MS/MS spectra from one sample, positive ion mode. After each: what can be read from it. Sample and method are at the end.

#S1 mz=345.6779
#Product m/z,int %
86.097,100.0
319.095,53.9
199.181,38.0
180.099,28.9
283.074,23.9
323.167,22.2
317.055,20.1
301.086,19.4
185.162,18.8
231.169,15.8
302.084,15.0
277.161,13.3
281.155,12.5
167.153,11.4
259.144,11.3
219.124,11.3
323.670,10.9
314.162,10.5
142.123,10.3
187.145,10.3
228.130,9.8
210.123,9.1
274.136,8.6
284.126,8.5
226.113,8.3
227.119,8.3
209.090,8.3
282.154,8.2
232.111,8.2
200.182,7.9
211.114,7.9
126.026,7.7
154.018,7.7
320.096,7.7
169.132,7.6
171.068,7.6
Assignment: Small ions: 86.097 C5H12N+. No confident formula. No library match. tR 249 s.

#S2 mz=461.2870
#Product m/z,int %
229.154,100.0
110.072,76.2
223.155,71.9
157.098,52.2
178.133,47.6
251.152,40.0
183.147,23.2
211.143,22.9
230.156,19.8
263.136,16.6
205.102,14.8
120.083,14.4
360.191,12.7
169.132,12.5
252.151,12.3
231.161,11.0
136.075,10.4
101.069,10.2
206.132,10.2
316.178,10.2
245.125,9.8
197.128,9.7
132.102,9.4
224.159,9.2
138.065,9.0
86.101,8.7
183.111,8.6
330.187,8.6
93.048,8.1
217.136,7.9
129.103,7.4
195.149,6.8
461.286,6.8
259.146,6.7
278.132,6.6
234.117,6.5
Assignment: Tentative composition C23H37N6O4+. tR 253 s.
Peaks:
- 110.072 C5H8N3+
- 120.083 C8H10N+
- 129.103 C6H13N2O+
- 132.102 C6H14NO2+
- 136.075 C8H10NO+
- 157.098 C7H13N2O2+
- 178.133 C10H16N3+
- 183.111 C4H15N4O4+
- 195.149 C11H19N2O+
- 205.102 C16H13+
- 217.136 C13H17N2O+
- 223.155 C11H19N4O+
- 229.154 C11H21N2O3+
- 245.125 C9H17N4O4+
- 251.152 C12H19N4O2+
- 252.151 C16H18N3+
- 259.146 C15H19N2O2+
- 316.178 C16H22N5O2+
- 360.191 C19H26N3O4+
- 461.286 C23H37N6O4+ (precursor)

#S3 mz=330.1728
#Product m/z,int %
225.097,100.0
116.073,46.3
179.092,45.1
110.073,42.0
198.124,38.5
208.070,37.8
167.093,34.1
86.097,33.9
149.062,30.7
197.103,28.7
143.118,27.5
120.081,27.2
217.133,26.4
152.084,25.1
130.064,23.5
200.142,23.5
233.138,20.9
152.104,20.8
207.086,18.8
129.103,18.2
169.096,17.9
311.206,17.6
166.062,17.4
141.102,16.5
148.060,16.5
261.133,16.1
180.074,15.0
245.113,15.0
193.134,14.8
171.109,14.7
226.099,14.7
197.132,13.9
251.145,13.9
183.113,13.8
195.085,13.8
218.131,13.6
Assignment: Small ions: 116.073 C5H10NO2+, 86.097 C5H12N+. No confident formula. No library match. tR 258 s.

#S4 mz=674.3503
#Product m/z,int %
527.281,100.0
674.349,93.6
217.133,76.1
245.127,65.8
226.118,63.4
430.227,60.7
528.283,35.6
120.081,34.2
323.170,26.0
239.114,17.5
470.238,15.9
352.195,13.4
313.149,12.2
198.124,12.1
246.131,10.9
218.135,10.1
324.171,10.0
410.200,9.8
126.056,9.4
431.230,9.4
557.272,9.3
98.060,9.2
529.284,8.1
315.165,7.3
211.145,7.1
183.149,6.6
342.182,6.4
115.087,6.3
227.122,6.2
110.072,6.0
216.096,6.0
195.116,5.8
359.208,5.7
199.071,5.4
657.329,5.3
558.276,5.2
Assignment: Likely CC(C)C(NC(=O)C(CO)NC(=O)C(CCC(N)=O)NC(=O)C1CCCN1C(=O)C1CCCN1C(=O)C(N)Cc1ccccc1)C(=O)O or a close isomer (C32H47N7O9, [M+H]+). tR 260 s.
Peaks:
- 98.060 C5H8NO+
- 110.072 C5H8N3+
- 115.087 C5H11N2O+
- 120.081 C8H10N+
- 126.056 C6H8NO2+
- 183.149 C10H19N2O+
- 195.116 C15H15+
- 198.124 C9H16N3O2+
- 199.071 C8H11N2O4+
- 211.145 C11H19N2O2+
- 217.133 C13H17N2O+
- 657.329 C32H45N6O9+ (loss of NH3)
- 674.349 C32H48N7O9+ (precursor)
Ranked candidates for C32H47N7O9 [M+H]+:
- CC(C)C(NC(=O)C(CO)NC(=O)C(CCC(N)=O)NC(=O)C1CCCN1C(=O)C1CCCN1C(=O)C(N)Cc1ccccc1)C(=O)O, p=0.73
- other, p=0.27

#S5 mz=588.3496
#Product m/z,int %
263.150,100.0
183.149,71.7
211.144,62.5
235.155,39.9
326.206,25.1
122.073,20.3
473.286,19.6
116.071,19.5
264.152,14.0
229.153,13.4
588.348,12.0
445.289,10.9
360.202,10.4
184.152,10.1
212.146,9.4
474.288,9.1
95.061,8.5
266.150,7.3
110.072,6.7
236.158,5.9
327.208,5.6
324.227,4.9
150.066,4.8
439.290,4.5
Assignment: Tentative composition C29H46N7O6+. tR 262 s.
Peaks:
- 95.061 C5H7N2+
- 110.072 C5H8N3+
- 116.071 C5H10NO2+
- 122.073 C6H8N3+
- 150.066 C7H8N3O+
- 183.149 C10H19N2O+
- 211.144 C11H19N2O2+
- 229.153 C11H21N2O3+
- 473.286 C24H37N6O4+
- 588.348 C29H46N7O6+ (precursor)

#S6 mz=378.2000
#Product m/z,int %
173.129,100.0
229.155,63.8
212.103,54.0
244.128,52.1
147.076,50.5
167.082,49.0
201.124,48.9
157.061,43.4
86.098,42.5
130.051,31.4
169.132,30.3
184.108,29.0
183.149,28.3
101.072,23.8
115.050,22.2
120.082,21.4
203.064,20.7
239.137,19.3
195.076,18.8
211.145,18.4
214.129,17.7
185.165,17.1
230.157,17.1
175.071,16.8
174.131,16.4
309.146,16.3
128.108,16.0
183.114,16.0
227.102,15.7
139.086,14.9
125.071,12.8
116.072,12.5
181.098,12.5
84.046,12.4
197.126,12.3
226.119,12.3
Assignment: Tentative composition C19H28N3O5+. The call may need more than this one scan. tR 263 s.
Peaks:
- 84.046 C4H6NO+
- 86.098 C5H12N+
- 101.072 C4H9N2O+
- 115.050 C4H7N2O2+
- 116.072 C5H10NO2+
- 120.082 C8H10N+
- 125.071 C6H9N2O+
- 128.108 C7H14NO+
- 130.051 C5H8NO3+
- 139.086 C7H11N2O+
- 147.076 C5H11N2O3+
- 157.061 C6H9N2O3+
- 167.082 C8H11N2O2+
- 173.129 C8H17N2O2+
- 175.071 C6H11N2O4+
- 181.098 C9H13N2O2+
- 183.114 C9H15N2O2+
- 183.149 C10H19N2O+
- 184.108 C8H14N3O2+
- 185.165 C10H21N2O+
- 195.076 C9H11N2O3+
- 201.124 C9H17N2O3+
- 211.145 C11H19N2O2+
- 212.103 C9H14N3O3+
- 226.119 C10H16N3O3+
- 227.102 C10H15N2O4+
- 229.155 C11H21N2O3+
- 239.137 C12H19N2O3+
- 244.128 C10H18N3O4+
- 309.146 C15H21N2O5+ (loss of C4H7N)
Ranked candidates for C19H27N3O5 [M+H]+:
- Tyr-Pro-Val, CC(C)C(NC(=O)C1CCCN1C(=O)C(N)Cc1ccc(O)cc1)C(=O)O, p=0.40
- other, p=0.60

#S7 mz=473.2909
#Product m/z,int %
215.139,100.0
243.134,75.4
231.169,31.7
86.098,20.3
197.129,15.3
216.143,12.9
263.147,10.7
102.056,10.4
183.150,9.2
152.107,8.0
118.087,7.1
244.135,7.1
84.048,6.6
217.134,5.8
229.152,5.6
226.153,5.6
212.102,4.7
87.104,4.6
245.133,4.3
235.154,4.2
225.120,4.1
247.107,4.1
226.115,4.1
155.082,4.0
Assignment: Ion C22H41N4O7+, likely [M+H]+ of C22H40N4O7; structure open. A better scan would help confirm this. tR 264 s.
Peaks:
- 86.098 C5H12N+
- 102.056 C4H8NO2+
- 118.087 C5H12NO2+
- 152.107 C9H14NO+
- 155.082 C7H11N2O2+
- 183.150 C10H19N2O+
- 197.129 C10H17N2O2+
- 212.102 C9H14N3O3+
- 215.139 C10H19N2O3+
- 217.134 C13H17N2O+
- 225.120 C6H17N4O5+
- 231.169 C11H23N2O3+
- 243.134 C11H19N2O4+
- 245.133 C19H17+

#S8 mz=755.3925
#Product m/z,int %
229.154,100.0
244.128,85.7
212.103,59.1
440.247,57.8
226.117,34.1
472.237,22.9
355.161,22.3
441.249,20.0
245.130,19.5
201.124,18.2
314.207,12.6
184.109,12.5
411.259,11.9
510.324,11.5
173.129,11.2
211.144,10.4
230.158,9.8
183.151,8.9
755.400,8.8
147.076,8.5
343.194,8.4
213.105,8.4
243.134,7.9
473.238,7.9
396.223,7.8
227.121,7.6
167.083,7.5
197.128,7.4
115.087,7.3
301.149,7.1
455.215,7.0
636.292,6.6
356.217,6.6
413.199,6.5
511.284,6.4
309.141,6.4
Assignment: Ion C33H55N8O12+, likely [M+H]+ of C33H54N8O12; structure open. A better scan would help confirm this. tR 264 s.
Peaks:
- 115.087 C5H11N2O+
- 147.076 C5H11N2O3+
- 167.083 C8H11N2O2+
- 173.129 C8H17N2O2+
- 183.151 C10H19N2O+
- 184.109 C8H14N3O2+
- 201.124 C9H17N2O3+
- 212.103 C9H14N3O3+
- 636.292 C29H42N5O11+
- 755.400 C33H55N8O12+ (precursor)

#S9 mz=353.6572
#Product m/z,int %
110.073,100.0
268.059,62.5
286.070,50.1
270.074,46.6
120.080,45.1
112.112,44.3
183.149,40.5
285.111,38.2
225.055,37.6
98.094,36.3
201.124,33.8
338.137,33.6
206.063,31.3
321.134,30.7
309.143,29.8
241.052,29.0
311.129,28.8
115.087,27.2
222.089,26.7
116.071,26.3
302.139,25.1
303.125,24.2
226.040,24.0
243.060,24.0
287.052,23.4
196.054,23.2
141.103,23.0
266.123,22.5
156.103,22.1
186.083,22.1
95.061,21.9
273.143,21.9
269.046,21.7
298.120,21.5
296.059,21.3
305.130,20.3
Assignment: Small ions: 116.071 C5H10NO2+, 115.087 C5H11N2O+, 112.112 C7H14N+. No confident formula. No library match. tR 264 s.

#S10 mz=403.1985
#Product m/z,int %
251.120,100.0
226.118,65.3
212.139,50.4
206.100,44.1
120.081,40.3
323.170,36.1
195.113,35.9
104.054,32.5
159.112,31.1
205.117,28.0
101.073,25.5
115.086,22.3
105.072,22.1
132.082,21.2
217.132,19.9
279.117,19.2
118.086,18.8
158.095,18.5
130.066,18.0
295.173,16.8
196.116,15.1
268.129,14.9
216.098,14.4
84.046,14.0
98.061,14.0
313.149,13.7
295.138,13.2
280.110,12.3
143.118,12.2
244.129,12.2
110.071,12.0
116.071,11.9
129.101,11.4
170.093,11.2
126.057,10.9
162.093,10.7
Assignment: Small ions: 130.066 C9H8N+, 118.086 C5H12NO2+, 116.071 C5H10NO2+, 115.086 C5H11N2O+, 101.073 C4H9N2O+, 84.046 C4H6NO+. Candidate ion formulas, none certain: C20H27N4O5+, score 0.11. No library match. tR 266 s.

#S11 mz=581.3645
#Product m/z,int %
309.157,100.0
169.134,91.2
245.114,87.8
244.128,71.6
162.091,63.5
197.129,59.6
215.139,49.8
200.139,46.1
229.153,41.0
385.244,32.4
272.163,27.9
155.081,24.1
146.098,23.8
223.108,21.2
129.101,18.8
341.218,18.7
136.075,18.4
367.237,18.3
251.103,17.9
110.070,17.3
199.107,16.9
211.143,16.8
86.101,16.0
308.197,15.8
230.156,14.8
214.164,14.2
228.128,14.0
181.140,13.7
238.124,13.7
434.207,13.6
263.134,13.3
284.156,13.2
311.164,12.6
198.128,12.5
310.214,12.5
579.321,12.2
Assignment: Ion C28H49N6O7+, likely [M+H]+ of C28H48N6O7; structure open. A better scan would help confirm this. tR 266 s.
Peaks:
- 110.070 C5H8N3+
- 136.075 C8H10NO+
- 146.098 C10H12N+
- 162.091 C10H12NO+
- 169.134 C9H17N2O+
- 197.129 C10H17N2O2+
- 198.128 C14H16N+
- 215.139 C10H19N2O3+
- 223.108 C11H15N2O3+
- 229.153 C11H21N2O3+
- 238.124 C16H16NO+
- 263.134 C9H19N4O5+
- 284.156 C8H22N5O6+
- 309.157 C14H21N4O4+
- 367.237 C18H31N4O4+
Ranked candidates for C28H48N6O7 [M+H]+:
- CC(C)CC(NC(=O)C(NC(=O)C1CCCN1)C(C)C)C(=O)NCC(=O)N1CCCC1C(=O)NC(C(=O)O)C(C)C, p=0.16
- other, p=0.84

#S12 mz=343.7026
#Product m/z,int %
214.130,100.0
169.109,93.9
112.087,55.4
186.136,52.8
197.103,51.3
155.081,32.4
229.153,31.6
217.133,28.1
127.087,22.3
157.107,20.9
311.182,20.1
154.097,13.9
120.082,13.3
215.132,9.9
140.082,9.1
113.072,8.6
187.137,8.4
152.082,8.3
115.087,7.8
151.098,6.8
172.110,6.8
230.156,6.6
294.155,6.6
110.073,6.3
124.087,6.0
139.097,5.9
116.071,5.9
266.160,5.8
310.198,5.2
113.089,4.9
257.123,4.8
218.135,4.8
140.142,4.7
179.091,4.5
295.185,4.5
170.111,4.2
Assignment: Small ions: 116.071 C5H10NO2+, 115.087 C5H11N2O+. No confident formula. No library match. tR 266 s.

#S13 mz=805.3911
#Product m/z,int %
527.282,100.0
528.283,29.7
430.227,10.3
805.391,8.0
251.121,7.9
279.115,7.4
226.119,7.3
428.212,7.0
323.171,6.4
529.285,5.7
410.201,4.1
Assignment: Ion C37H57N8O10S+, likely [M+H]+ of C37H56N8O10S; structure open. tR 267 s.
Peaks:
- 226.119 C10H16N3O3+
- 805.391 C37H57N8O10S+ (precursor)
Ranked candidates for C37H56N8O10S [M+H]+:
- CSCCC(N)C(=O)NC(Cc1ccccc1)C(=O)N1CCCC1C(=O)N1CCCC1C(=O)NC(CCC(N)=O)C(=O)NC(CO)C(=O)NC(C(=O)O)C(C)C (in silico), p=0.21
- other, p=0.79

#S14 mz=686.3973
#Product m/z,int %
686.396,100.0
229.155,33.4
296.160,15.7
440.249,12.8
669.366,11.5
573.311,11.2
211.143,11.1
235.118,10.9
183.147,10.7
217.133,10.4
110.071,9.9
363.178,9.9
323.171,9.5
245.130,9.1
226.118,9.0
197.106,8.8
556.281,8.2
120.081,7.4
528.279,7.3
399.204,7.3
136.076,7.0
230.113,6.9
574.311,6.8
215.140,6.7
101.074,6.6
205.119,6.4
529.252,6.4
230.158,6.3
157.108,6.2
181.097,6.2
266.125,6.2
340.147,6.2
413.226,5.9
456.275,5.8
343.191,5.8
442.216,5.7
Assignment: Tentatively CCC(C)C(NC(=O)C1CCCN1C(=O)C(Cc1ccccc1)NC(=O)C1CCCN1C(=O)CNC(=O)C(N)CCCNC(=N)N)C(=O)O or a related isomer (C33H51N9O7, [M+H]+). Class: Polypeptides. A better scan would help confirm this. tR 269 s.
Peaks:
- 110.071 C5H8N3+
- 120.081 C8H10N+
- 136.076 C8H10NO+
- 215.140 C10H19N2O3+
- 442.216 C16H28N9O6+
- 528.279 C27H38N5O6+
- 529.252 C24H33N8O6+
- 556.281 C28H38N5O7+
- 686.396 C33H52N9O7+ (precursor)
Ranked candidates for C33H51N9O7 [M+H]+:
- CCC(C)C(NC(=O)C1CCCN1C(=O)C(Cc1ccccc1)NC(=O)C1CCCN1C(=O)CNC(=O)C(N)CCCNC(=N)N)C(=O)O, p=0.57
- CC(C)CC(NC(=O)C1CCCN1C(=O)C(Cc1ccccc1)NC(=O)C1CCCN1C(=O)CNC(=O)C(N)CCCNC(=N)N)C(=O)O (in silico), p=0.03
- other, p=0.40

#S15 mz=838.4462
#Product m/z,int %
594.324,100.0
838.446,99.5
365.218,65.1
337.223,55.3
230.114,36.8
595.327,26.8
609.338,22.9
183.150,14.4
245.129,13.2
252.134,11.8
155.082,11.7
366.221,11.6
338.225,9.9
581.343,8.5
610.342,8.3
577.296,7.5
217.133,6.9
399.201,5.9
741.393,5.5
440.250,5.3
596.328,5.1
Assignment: Tentatively CCC(C)C(NC(=O)C1CCCN1C(=O)CNC(=O)C1CCCN1C(=O)C(Cc1ccccc1)NC(=O)C1CCCN1)C(=O)N1CCCC1C(=O)NC(CC(N)=O)C(=O)O or a related isomer (C41H59N9O10, [M+H]+). tR 270 s.
Peaks:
- 155.082 C7H11N2O2+
- 183.150 C10H19N2O+
- 217.133 C13H17N2O+
- 838.446 C41H60N9O10+ (precursor)
Ranked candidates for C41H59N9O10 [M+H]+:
- CCC(C)C(NC(=O)C1CCCN1C(=O)CNC(=O)C1CCCN1C(=O)C(Cc1ccccc1)NC(=O)C1CCCN1)C(=O)N1CCCC1C(=O)NC(CC(N)=O)C(=O)O, p=0.52
- CC(C)CC(NC(=O)C1CCCN1C(=O)CNC(=O)C1CCCN1C(=O)C(Cc1ccccc1)NC(=O)C1CCCN1)C(=O)N1CCCC1C(=O)NC(CC(N)=O)C(=O)O (in silico), p=0.05
- other, p=0.43

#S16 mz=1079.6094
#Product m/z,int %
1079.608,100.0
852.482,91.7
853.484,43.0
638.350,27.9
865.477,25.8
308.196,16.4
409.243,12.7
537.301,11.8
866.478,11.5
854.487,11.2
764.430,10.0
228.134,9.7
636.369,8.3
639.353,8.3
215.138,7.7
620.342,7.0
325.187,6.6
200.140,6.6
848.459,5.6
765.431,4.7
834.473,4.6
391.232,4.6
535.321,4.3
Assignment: Tentatively CCC(C)C(NC(=O)C(N)CC(N)=O)C(=O)N1CCCC1C(=O)N1CCCC1C(=O)NC(CC(C)C)C(=O)NC(C(=O)NC(CCC(N)=O)C(=O)NC(C(=O)N1CCCC1C(=O)NC(C(=O)O)C(C)C)C(C)O)C(C)O or a related isomer (C49H82N12O15, [M+H]+). Class: Polypeptides. tR 276 s.
Ranked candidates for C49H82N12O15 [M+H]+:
- CCC(C)C(NC(=O)C(N)CC(N)=O)C(=O)N1CCCC1C(=O)N1CCCC1C(=O)NC(CC(C)C)C(=O)NC(C(=O)NC(CCC(N)=O)C(=O)NC(C(=O)N1CCCC1C(=O)NC(C(=O)O)C(C)C)C(C)O)C(C)O, p=0.34
- CC(C)CC(NC(=O)C1CCCN1C(=O)C1CCCN1C(=O)C(CC(C)C)NC(=O)C(N)CC(N)=O)C(=O)NC(C(=O)NC(CCC(N)=O)C(=O)NC(C(=O)N1CCCC1C(=O)NC(C(=O)O)C(C)C)C(C)O)C(C)O (in silico), p=0.03
- other, p=0.63

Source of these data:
Sample origin: Staphylococcus aureus
Instrument: maxis
Preparation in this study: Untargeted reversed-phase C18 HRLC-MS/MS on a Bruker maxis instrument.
Medium: CA-MHB
Study: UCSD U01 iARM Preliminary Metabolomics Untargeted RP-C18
Keywords: UCSD U01
Accession: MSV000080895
